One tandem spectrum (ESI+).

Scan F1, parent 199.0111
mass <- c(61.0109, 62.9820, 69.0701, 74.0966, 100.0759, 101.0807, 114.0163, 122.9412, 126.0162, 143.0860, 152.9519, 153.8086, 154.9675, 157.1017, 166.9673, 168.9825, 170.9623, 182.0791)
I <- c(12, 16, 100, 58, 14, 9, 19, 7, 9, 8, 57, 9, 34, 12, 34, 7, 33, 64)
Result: Reads as inorganic or metal-containing ion. This scan alone may not settle the call. Estimated probability 0.78. RT 21.0 min.

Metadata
MS platform: Q Exactive HF
Material: river surface water
Method: LC-HRMS Q Exactive HF, positive mode
Extract: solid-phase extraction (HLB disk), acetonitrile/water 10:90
Setting: river, Luxembourg monitoring
Title: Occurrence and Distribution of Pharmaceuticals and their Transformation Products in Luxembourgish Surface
